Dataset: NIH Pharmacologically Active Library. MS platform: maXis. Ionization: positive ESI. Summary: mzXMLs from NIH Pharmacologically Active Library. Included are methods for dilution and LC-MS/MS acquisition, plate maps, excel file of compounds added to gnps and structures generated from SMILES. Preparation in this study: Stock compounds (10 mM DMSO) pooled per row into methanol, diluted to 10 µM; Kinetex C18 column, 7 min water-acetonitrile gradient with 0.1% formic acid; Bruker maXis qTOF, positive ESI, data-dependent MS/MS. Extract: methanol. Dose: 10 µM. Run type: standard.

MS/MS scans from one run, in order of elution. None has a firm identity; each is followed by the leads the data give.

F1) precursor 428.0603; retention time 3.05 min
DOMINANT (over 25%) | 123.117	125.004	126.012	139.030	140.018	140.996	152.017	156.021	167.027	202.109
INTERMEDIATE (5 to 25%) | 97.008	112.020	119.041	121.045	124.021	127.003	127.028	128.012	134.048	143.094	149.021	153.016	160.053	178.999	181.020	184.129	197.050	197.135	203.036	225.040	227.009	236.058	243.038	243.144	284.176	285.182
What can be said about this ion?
Tentative composition C16H18N3O7S2+. Estimated probability 0.56.
Annotated peaks: m/z 124.021 C6H6NS+ | m/z 126.012 C4H4N3S+ | m/z 127.003 C5H3O4+ | m/z 153.016 C3H9N2OS2+ | m/z 160.053 C5H10N3OS+ | m/z 167.027 C7H7N2OS+ | m/z 203.036 C8H11O4S+ | m/z 243.038 C12H7N2O4+ (loss of C4H11NO3S2)
Chance of each structure for C16H17N3O7S2 [M+H]+: 0.10 cefoxitin, COC1(NC(=O)Cc2cccs2)C(=O)N2C(C(=O)O)=C(COC(N)=O)CSC21 | 0.90 not listed

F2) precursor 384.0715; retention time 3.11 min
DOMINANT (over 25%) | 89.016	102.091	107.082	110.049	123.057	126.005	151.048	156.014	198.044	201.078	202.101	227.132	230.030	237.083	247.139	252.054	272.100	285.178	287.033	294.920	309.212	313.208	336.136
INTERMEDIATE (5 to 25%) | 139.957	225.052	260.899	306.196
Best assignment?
The ion is C12H22N3O5S3+. This scan alone may not settle the call. Estimated probability 0.94.
Annotated peaks: m/z 89.016 C2H5N2S+ | m/z 102.091 C5H12NO+ | m/z 107.082 C3H11N2O2+ | m/z 123.057 C3H11N2OS+ | m/z 126.005 C2H8NOS2+ | m/z 156.014 C3H10NO2S2+ | m/z 198.044 C5H12NO5S+ (loss of C7H10N2S2) | m/z 202.101 C8H16N3OS+ (loss of C4H6O4S2) | m/z 230.030 C9H12NO2S2+ (loss of C3H10N2O3S) | m/z 252.054 C9H18NOS3+ (loss of C3H4N2O4) | m/z 287.033 C11H15N2OS3+ (loss of CH7NO4)

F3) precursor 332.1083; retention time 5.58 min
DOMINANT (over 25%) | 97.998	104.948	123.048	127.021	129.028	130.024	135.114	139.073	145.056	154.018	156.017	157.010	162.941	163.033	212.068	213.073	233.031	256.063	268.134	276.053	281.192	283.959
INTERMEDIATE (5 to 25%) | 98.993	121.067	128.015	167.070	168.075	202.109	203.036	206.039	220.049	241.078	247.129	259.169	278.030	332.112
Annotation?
Tentative composition C18H19ClNO3+. This scan alone may not settle the call. Some main peaks are unassigned, so the spectrum may be mixed.

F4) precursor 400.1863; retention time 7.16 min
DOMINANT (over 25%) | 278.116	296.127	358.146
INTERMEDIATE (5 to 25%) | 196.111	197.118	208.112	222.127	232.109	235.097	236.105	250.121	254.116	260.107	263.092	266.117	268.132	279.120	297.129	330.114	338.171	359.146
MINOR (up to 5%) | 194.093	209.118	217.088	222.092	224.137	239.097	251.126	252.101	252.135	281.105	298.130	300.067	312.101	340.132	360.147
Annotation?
Likely metal adduct ion. Estimated probability 0.59.

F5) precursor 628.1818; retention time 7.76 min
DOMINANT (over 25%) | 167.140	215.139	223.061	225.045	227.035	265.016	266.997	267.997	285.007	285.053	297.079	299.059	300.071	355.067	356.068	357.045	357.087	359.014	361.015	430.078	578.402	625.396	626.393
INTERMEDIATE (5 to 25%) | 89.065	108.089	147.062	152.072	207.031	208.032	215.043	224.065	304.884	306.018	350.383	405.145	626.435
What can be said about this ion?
Tentative composition C27H34NO16+. This scan alone may not settle the call. Estimated probability 0.74.
Annotated peaks: m/z 152.072 C8H10NO2+ | m/z 223.061 C11H11O5+ | m/z 227.035 C13H7O4+ | m/z 265.016 C8H9O10+ | m/z 266.997 C7H7O11+ | m/z 285.007 C7H9O12+ | m/z 297.079 C10H17O10+ | m/z 299.059 C9H15O11+ | m/z 300.071 C12H14NO8+ | m/z 356.068 C7H18NO15+ | m/z 357.045 C14H13O11+ | m/z 361.015 C16H9O10+ | m/z 430.078 C13H20NO15+ (loss of C14H14O)

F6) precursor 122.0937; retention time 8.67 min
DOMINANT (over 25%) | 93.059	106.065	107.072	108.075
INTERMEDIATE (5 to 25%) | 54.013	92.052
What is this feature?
Ion C8H12N+, likely [M+H]+ of C8H11N; structure open. Estimated probability 0.87.
Annotated peaks: m/z 106.065 C7H8N+ (loss of CH4)
Chance of each structure for C8H11N [M+H]+: 0.33 N,N-Dimethylaniline, CN(C)c1ccccc1 | 0.06 2,4,6-Trimethylpyridine, Cc1cc(C)nc(C)c1 | 0.61 not listed
